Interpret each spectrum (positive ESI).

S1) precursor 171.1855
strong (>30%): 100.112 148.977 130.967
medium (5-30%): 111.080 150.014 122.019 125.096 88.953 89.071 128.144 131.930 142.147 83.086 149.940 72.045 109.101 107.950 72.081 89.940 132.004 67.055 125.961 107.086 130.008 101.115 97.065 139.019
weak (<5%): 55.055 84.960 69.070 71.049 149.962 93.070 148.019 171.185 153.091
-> Peaks explained: 128.144 C8H18N+, 100.112 C6H14N+, 83.086 C6H11+, 72.081 C4H10N+, 67.055 C5H7+, 55.055 C4H7+. C10H23N2+; most likely C10H22N2 as [M+H]+. No structure assigned. Some main peaks are unassigned, so the spectrum may be mixed. Retention 140 s.

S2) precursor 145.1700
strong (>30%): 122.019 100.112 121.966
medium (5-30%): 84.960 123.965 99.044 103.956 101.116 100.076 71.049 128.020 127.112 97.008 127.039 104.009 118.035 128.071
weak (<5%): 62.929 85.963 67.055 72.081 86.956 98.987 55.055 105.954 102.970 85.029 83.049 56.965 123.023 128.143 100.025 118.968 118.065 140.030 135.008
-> Precursor loses C2H7N to 100.112. Assigned ions: 100.112 C6H14N+, 67.055 C5H7+. C8H21N2+; most likely C8H20N2 as [M+H]+. No structure assigned. Some main peaks are unassigned, so the spectrum may be mixed. Retention 144 s.

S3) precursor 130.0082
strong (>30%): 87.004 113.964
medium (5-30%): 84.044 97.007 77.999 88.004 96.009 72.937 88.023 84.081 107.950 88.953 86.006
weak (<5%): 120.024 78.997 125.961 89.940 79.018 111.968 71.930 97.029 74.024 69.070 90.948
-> Unknown. Retention 136 s.

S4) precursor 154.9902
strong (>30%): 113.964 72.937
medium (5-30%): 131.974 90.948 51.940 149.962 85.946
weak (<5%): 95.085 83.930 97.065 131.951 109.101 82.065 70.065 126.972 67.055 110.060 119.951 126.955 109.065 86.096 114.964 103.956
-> Reads as inorganic or metal-containing ion. (p = 0.80). Retention 133 s.

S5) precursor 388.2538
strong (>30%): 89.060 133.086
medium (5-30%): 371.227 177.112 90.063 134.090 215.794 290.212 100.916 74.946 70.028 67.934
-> Precursor loses NH3 to 371.227. [M+NH4]+ of C16H34O9, probably Octaethylene glycol, OCCOCCOCCOCCOCCOCCOCCOCCO. Class: Organooxygen compounds. (p = 0.88). Retention 141 s.
Chance of each structure for C16H34O9 [M+NH4]+: Octaethylene glycol, OCCOCCOCCOCCOCCOCCOCCOCCO (0.88); something else (0.12)

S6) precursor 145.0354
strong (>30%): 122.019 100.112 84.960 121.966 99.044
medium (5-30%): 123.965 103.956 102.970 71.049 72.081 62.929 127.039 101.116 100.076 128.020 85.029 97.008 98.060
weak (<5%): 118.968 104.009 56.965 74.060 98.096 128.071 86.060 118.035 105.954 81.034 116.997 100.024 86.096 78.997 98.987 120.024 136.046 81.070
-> Small ions: 99.044 C5H7O2+, 85.029 C4H5O2+, 71.049 C4H7O+. Retention 135 s.

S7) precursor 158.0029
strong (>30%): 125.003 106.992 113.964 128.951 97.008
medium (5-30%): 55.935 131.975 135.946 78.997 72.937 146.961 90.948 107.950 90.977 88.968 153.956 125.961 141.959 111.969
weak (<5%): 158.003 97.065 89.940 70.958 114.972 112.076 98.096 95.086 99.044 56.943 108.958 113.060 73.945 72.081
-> Reads as iron adduct ion (FeC5H10O2+). This scan alone may not settle the call. (p = 0.95). Retention 137 s.

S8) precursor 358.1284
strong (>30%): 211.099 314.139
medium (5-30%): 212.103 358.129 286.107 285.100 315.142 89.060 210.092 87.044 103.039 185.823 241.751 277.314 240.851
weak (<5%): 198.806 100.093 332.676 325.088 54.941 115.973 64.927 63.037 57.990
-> Precursor loses CO2 to 314.139. Small ions: 103.039 C4H7O3+, 89.060 C4H9O2+, 87.044 C4H7O2+. Ranked ion formulas (unconfirmed): C19H20NO6+, score 0.86. The first would be C19H19NO6 as [M+H]+. Retention 134 s.

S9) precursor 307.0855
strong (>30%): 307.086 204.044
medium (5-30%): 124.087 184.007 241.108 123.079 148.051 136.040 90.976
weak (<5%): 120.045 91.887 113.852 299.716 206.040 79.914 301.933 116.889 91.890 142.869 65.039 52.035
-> [M+H]+ of C13H14N4O3S, probably Cc1cc(C)nc(NS(=O)(=O)c2ccc(NC=O)cc2)n1. (p = 0.71). Retention 142 s.
Chance of each structure for C13H14N4O3S [M+H]+: Cc1cc(C)nc(NS(=O)(=O)c2ccc(NC=O)cc2)n1 (0.71); something else (0.29)

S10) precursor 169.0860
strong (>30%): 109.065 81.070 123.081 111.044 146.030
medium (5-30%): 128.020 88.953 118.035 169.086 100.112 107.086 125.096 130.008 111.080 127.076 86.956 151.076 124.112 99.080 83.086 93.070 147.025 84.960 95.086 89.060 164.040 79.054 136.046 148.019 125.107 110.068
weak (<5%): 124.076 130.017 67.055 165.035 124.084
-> Precursor loses CO2 to 125.096, CH2O2 to 123.081, C2H4O2 to 109.065. C9H13O3+; most likely C9H12O3 as [M+H]+. No structure assigned. (p = 0.78). Retention 136 s.
Chance of each structure for C9H12O3 [M+H]+: 3-methyl-2-(3-oxobutyl)-2H-furan-5-one, CC(=O)CCC1OC(=O)C=C1C (0.13); 3,5-dimethyl-5-(2-oxopropyl)furan-2-one, CC(=O)CC1(C)C=C(C)C(=O)O1 (0.05); CC(=O)CCC1=C(C)COC1=O (in silico) (0.04); something else (0.78)

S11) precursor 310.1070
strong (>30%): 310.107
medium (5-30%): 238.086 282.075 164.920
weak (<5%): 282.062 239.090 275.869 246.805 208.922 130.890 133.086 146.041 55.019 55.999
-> Precursor loses C2H4 to 282.075. Ion formula probably C18H16NO4+. This scan alone may not settle the call. Retention 144 s.

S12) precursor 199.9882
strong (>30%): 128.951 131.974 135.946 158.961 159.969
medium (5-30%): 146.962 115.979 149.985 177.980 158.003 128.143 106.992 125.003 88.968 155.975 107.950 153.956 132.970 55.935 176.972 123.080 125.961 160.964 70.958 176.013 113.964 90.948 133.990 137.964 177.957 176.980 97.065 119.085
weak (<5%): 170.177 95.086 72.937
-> Reads as inorganic or metal-containing ion. (p = 0.80). Retention 143 s.

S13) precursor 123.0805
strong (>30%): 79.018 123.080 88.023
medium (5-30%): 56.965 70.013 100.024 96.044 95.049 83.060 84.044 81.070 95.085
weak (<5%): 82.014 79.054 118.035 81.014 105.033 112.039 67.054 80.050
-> Fragments: 95.049 C6H7O+, 79.018 C5H3O+. C8H11O+; most likely C8H10O as [M+H]+. No structure assigned. Retention 145 s.

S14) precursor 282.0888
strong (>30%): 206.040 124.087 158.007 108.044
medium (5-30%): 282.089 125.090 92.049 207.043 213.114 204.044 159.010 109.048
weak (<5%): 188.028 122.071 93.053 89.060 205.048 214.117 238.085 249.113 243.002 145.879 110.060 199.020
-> Small ions: 124.087 C6H10N3+, 108.044 C6H6NO+, 92.049 C6H6N+. Retention 143 s.

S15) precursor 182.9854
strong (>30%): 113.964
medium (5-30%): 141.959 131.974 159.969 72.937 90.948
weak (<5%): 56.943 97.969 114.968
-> Reads as inorganic or metal-containing ion. (p = 0.80). Retention 139 s.

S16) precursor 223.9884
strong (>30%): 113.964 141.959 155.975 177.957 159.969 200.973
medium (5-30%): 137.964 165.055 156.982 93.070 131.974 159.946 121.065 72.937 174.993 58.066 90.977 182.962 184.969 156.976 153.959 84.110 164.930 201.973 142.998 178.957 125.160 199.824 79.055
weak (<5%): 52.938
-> Reads as inorganic or metal-containing ion. (p = 0.80). Retention 125 s.
